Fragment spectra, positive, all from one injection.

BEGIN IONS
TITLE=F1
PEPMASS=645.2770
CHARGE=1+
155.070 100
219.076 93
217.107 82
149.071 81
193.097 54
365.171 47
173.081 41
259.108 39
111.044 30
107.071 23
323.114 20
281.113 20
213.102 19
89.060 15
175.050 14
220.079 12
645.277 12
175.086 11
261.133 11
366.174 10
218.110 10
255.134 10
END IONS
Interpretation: Tentative composition C28H46NaO15+. This ion alone may not settle the call. Confidence 0.59. Retention 4.3 min.
Fragment ions: 89.060: C4H9O2+; 107.071: C4H11O3+; 111.044: C6H7O2+; 255.134: C15H20NaO2+; 645.277: C28H46NaO15+ (precursor)

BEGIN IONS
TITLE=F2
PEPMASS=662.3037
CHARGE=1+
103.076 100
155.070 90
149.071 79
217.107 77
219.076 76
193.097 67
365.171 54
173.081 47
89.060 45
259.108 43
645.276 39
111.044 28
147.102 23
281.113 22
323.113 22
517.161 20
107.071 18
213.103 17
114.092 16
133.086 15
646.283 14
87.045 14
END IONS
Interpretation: Tentative composition C28H49NNaO15+. This ion alone may not settle the call. Confidence 0.51. Retention 4.4 min.
Fragment ions: 87.045: C4H7O2+; 89.060: C4H9O2+; 103.076: C5H11O2+; 107.071: C4H11O3+; 111.044: C6H7O2+; 114.092: C6H12NO+; 133.086: C6H13O3+; 147.102: C7H15O3+; 645.276: C28H46NaO15+

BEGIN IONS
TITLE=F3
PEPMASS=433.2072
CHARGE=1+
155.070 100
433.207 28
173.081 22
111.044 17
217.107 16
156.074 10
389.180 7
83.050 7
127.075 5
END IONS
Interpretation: Tentatively 1,4,7,14,17,20-hexaoxacyclohexacosane-8,13,21,26-tetrone, O=C1CCCCC(=O)OCCOCCOC(=O)CCCCC(=O)OCCOCCO1 (C20H32O10, [M+H]+). Likely class: Carboxylic acids and derivatives. Confidence 0.67. Retention 4.4 min.
Chance of each structure for C20H32O10 [M+H]+: 1,4,7,14,17,20-hexaoxacyclohexacosane-8,13,21,26-tetrone, O=C1CCCCC(=O)OCCOCCOC(=O)CCCCC(=O)OCCOCCO1 0.67; something else 0.33
Fragment ions: 83.050: C5H7O+; 111.044: C6H7O2+; 127.075: C7H11O2+; 217.107: C10H17O5+; 389.180: C18H29O9+; 433.207: C20H33O10+ (precursor)

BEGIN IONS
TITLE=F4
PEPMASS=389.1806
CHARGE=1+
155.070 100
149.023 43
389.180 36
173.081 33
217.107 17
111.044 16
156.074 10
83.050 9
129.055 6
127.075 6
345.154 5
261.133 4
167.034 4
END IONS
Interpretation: [M+H]+ of C18H28O9; a weak lead is 1,4,7,14,17-pentaoxacyclotricosane-8,13,18,23-tetrone, O=C1CCCCC(=O)OCCOC(=O)CCCCC(=O)OCCOCCO1 or something close to it. Confidence 0.52. Retention 4.4 min.
Chance of each structure for C18H28O9 [M+H]+: 1,4,7,14,17-pentaoxacyclotricosane-8,13,18,23-tetrone, O=C1CCCCC(=O)OCCOC(=O)CCCCC(=O)OCCOCCO1 0.38; something else 0.62
Fragment ions: 83.050: C5H7O+; 111.044: C6H7O2+; 127.075: C7H11O2+; 129.055: C6H9O3+; 149.023: C8H5O3+; 167.034: C8H7O4+; 217.107: C10H17O5+; 261.133: C12H21O6+; 345.154: C16H25O8+; 389.180: C18H29O9+ (precursor)

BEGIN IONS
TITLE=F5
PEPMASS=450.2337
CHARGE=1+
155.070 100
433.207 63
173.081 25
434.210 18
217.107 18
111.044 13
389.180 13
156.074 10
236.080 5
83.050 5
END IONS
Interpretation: Likely 1,4,7,14,17,20-hexaoxacyclohexacosane-8,13,21,26-tetrone, O=C1CCCCC(=O)OCCOCCOC(=O)CCCCC(=O)OCCOCCO1 (C20H32O10, [M+NH4]+). Likely class: Carboxylic acids and derivatives. Confidence 0.74. Retention 4.4 min.
Chance of each structure for C20H32O10 [M+NH4]+: 1,4,7,14,17,20-hexaoxacyclohexacosane-8,13,21,26-tetrone, O=C1CCCCC(=O)OCCOCCOC(=O)CCCCC(=O)OCCOCCO1 0.74; something else 0.26
Fragment ions: 83.050: C5H7O+; 111.044: C6H7O2+; 217.107: C10H17O5+; 389.180: C18H29O9+; 433.207: C20H33O10+

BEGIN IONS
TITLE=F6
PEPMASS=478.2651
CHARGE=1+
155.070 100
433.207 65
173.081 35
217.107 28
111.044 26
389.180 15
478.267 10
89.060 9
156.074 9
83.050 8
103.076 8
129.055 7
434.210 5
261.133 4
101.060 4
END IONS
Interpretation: C22H40NO10+; most likely C22H36O10 as [M+NH4]+. No structure assigned. This scan alone may not settle the call. Confidence 0.74. Retention 4.4 min.
Fragment ions: 83.050: C5H7O+; 89.060: C4H9O2+; 101.060: C5H9O2+; 103.076: C5H11O2+; 111.044: C6H7O2+; 129.055: C6H9O3+; 217.107: C10H17O5+; 261.133: C12H21O6+; 389.180: C18H29O9+; 433.207: C20H33O10+; 478.267: C22H40NO10+ (precursor)

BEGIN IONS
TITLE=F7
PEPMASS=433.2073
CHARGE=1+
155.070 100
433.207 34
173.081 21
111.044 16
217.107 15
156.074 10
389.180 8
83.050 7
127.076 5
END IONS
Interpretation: Tentatively 1,4,7,14,17,20-hexaoxacyclohexacosane-8,13,21,26-tetrone, O=C1CCCCC(=O)OCCOCCOC(=O)CCCCC(=O)OCCOCCO1 (C20H32O10, [M+H]+). Likely class: Carboxylic acids and derivatives. Confidence 0.67. Retention 4.5 min.
Chance of each structure for C20H32O10 [M+H]+: 1,4,7,14,17,20-hexaoxacyclohexacosane-8,13,21,26-tetrone, O=C1CCCCC(=O)OCCOCCOC(=O)CCCCC(=O)OCCOCCO1 0.67; something else 0.33
Fragment ions: 83.050: C5H7O+; 111.044: C6H7O2+; 127.076: C7H11O2+; 217.107: C10H17O5+; 389.180: C18H29O9+; 433.207: C20H33O10+ (precursor)

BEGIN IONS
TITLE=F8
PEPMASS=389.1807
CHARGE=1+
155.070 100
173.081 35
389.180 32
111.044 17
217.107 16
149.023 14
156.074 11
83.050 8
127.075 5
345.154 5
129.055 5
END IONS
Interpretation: Tentative composition C18H29O9+. Possibly formed in the source. Confidence 0.85. Retention 4.5 min.
Fragment ions: 83.050: C5H7O+; 111.044: C6H7O2+; 127.075: C7H11O2+; 129.055: C6H9O3+; 149.023: C8H5O3+; 217.107: C10H17O5+; 345.154: C16H25O8+; 389.180: C18H29O9+ (precursor)

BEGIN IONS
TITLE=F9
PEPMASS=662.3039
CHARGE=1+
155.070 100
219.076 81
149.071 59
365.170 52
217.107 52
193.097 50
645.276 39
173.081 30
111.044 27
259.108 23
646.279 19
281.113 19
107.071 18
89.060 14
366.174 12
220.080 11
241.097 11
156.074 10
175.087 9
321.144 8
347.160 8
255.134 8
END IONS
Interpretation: Tentative composition C31H44N5O11+. Confidence 0.63. Retention 4.5 min.
Fragment ions: 89.060: C4H9O2+; 107.071: C4H11O3+; 111.044: C6H7O2+; 149.071: C8H9N2O+; 193.097: C10H13N2O2+; 219.076: C11H11N2O3+; 241.097: C14H13N2O2+; 645.276: C31H41N4O11+

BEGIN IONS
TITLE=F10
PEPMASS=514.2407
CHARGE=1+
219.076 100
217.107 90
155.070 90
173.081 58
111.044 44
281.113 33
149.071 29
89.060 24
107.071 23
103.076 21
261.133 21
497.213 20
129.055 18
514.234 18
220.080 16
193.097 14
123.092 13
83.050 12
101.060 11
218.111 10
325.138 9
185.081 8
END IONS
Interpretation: Tentative composition C23H36N3O10+. Confidence 0.53. Retention 4.5 min.
Fragment ions: 83.050: C5H7O+; 89.060: C4H9O2+; 101.060: C5H9O2+; 103.076: C5H11O2+; 107.071: C4H11O3+; 111.044: C6H7O2+; 123.092: C7H11N2+; 129.055: C6H9O3+; 149.071: C8H9N2O+; 185.081: C9H13O4+; 193.097: C10H13N2O2+; 217.107: C10H17O5+; 219.076: C11H11N2O3+; 261.133: C12H21O6+; 281.113: C13H17N2O5+; 325.138: C15H21N2O6+; 497.213: C23H33N2O10+

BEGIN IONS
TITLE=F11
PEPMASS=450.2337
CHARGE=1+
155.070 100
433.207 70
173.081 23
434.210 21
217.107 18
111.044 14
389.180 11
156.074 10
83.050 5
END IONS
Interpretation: Likely 1,4,7,14,17,20-hexaoxacyclohexacosane-8,13,21,26-tetrone, O=C1CCCCC(=O)OCCOCCOC(=O)CCCCC(=O)OCCOCCO1 (C20H32O10, [M+NH4]+). Likely class: Carboxylic acids and derivatives. Confidence 0.74. Retention 4.5 min.
Chance of each structure for C20H32O10 [M+NH4]+: 1,4,7,14,17,20-hexaoxacyclohexacosane-8,13,21,26-tetrone, O=C1CCCCC(=O)OCCOCCOC(=O)CCCCC(=O)OCCOCCO1 0.74; something else 0.26
Fragment ions: 83.050: C5H7O+; 111.044: C6H7O2+; 217.107: C10H17O5+; 389.180: C18H29O9+; 433.207: C20H33O10+

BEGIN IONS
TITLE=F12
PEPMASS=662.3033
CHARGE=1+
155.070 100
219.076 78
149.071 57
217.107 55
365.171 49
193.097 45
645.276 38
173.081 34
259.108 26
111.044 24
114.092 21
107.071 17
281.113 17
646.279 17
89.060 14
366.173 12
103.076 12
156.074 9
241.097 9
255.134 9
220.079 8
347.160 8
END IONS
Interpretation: Tentative composition C31H44N5O11+. Confidence 0.63. Retention 4.6 min.
Fragment ions: 89.060: C4H9O2+; 103.076: C5H11O2+; 107.071: C4H11O3+; 111.044: C6H7O2+; 114.092: C6H12NO+; 149.071: C8H9N2O+; 193.097: C10H13N2O2+; 219.076: C11H11N2O3+; 241.097: C14H13N2O2+; 645.276: C31H41N4O11+

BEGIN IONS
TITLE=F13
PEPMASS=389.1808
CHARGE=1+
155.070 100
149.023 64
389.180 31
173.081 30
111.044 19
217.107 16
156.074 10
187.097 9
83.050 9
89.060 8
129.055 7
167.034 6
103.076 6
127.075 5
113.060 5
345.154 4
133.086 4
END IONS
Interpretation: Tentative composition C18H29O9+. Possibly formed in the source. Confidence 0.85. Retention 4.6 min.
Fragment ions: 83.050: C5H7O+; 89.060: C4H9O2+; 103.076: C5H11O2+; 111.044: C6H7O2+; 113.060: C6H9O2+; 127.075: C7H11O2+; 129.055: C6H9O3+; 133.086: C6H13O3+; 149.023: C8H5O3+; 167.034: C8H7O4+; 187.097: C9H15O4+; 217.107: C10H17O5+; 345.154: C16H25O8+; 389.180: C18H29O9+ (precursor)

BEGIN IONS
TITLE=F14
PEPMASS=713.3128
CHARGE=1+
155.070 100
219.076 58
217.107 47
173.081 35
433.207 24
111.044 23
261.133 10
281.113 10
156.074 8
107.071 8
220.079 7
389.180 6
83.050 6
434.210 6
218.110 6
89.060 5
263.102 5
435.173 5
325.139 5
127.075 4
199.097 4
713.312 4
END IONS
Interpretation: Low-mass fragments fit 89.060 C4H9O2+. Retention 4.6 min.

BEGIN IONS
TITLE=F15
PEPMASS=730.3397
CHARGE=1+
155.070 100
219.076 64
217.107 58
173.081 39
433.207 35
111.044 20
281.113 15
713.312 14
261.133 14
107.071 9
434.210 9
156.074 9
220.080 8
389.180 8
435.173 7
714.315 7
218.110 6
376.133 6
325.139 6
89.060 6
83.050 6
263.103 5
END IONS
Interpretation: Precursor loses NH3 to 713.312. Low-mass fragments fit 89.060 C4H9O2+. Retention 4.6 min.

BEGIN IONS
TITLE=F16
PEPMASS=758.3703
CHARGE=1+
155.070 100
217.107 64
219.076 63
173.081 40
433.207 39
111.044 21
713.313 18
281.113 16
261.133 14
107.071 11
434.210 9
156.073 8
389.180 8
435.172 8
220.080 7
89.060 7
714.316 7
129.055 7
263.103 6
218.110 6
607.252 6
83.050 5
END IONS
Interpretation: Precursor loses C2H7N to 713.313. Low-mass fragments fit 89.060 C4H9O2+. Retention 4.6 min.

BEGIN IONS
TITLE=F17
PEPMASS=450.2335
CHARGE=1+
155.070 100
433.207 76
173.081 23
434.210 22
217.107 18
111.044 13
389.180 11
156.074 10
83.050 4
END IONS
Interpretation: Likely 1,4,7,14,17,20-hexaoxacyclohexacosane-8,13,21,26-tetrone, O=C1CCCCC(=O)OCCOCCOC(=O)CCCCC(=O)OCCOCCO1 (C20H32O10, [M+NH4]+). Likely class: Carboxylic acids and derivatives. Confidence 0.74. Retention 4.6 min.
Chance of each structure for C20H32O10 [M+NH4]+: 1,4,7,14,17,20-hexaoxacyclohexacosane-8,13,21,26-tetrone, O=C1CCCCC(=O)OCCOCCOC(=O)CCCCC(=O)OCCOCCO1 0.74; something else 0.26
Fragment ions: 83.050: C5H7O+; 111.044: C6H7O2+; 217.107: C10H17O5+; 389.180: C18H29O9+; 433.207: C20H33O10+

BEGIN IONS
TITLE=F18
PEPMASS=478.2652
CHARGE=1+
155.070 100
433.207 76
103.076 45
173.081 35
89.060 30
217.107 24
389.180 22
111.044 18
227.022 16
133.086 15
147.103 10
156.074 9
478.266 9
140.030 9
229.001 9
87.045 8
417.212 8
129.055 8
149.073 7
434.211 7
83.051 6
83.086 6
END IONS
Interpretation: C22H40NO10+; most likely C22H36O10 as [M+NH4]+. No structure assigned. This scan alone may not settle the call. Confidence 0.84. Retention 4.7 min.
Fragment ions: 83.051: C5H7O+; 83.086: C6H11+; 87.045: C4H7O2+; 89.060: C4H9O2+; 103.076: C5H11O2+; 111.044: C6H7O2+; 129.055: C6H9O3+; 133.086: C6H13O3+; 147.103: C7H15O3+; 217.107: C10H17O5+; 389.180: C18H29O9+; 417.212: C20H33O9+; 433.207: C20H33O10+; 478.266: C22H40NO10+ (precursor)

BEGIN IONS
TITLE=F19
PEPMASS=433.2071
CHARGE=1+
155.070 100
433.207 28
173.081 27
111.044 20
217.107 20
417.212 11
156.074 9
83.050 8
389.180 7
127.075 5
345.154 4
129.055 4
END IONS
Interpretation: Tentatively 1,4,7,14,17,20-hexaoxacyclohexacosane-8,13,21,26-tetrone, O=C1CCCCC(=O)OCCOCCOC(=O)CCCCC(=O)OCCOCCO1 (C20H32O10, [M+H]+). Likely class: Carboxylic acids and derivatives. Confidence 0.67. Retention 4.7 min.
Chance of each structure for C20H32O10 [M+H]+: 1,4,7,14,17,20-hexaoxacyclohexacosane-8,13,21,26-tetrone, O=C1CCCCC(=O)OCCOCCOC(=O)CCCCC(=O)OCCOCCO1 0.67; something else 0.33
Fragment ions: 83.050: C5H7O+; 111.044: C6H7O2+; 127.075: C7H11O2+; 129.055: C6H9O3+; 217.107: C10H17O5+; 345.154: C16H25O8+; 389.180: C18H29O9+; 433.207: C20H33O10+ (precursor)

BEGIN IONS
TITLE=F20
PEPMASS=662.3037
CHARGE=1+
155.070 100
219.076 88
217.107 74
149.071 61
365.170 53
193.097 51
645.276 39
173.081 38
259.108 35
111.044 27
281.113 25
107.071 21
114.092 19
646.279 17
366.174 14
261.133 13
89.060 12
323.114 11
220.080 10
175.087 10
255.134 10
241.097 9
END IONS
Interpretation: Tentative composition C31H44N5O11+. Confidence 0.63. Retention 4.7 min.
Fragment ions: 89.060: C4H9O2+; 107.071: C4H11O3+; 111.044: C6H7O2+; 114.092: C6H12NO+; 149.071: C8H9N2O+; 193.097: C10H13N2O2+; 219.076: C11H11N2O3+; 241.097: C14H13N2O2+; 255.134: C12H19N2O4+; 645.276: C31H41N4O11+

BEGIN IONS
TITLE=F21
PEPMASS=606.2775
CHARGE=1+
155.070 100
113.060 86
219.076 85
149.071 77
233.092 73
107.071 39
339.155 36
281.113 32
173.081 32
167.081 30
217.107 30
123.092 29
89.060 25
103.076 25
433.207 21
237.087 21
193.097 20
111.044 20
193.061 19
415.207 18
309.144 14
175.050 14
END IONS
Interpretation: Low-mass fragments fit 89.060 C4H9O2+. Commonly read as 89.060 (polyethylene glycol unit), though other structures fit. Retention 4.7 min.

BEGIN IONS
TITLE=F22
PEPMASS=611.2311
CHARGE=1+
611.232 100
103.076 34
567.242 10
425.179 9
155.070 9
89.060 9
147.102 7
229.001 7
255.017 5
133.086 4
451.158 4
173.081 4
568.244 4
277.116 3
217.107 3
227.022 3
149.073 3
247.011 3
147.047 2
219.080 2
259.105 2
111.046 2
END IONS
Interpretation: Precursor loses CO2 to 567.242. Low-mass fragments fit 89.060 C4H9O2+. Commonly read as 89.060 (polyethylene glycol unit), though other structures fit. Retention 4.8 min.

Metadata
Organism: Homo sapiens
Instrument: Q Exactive
Preparation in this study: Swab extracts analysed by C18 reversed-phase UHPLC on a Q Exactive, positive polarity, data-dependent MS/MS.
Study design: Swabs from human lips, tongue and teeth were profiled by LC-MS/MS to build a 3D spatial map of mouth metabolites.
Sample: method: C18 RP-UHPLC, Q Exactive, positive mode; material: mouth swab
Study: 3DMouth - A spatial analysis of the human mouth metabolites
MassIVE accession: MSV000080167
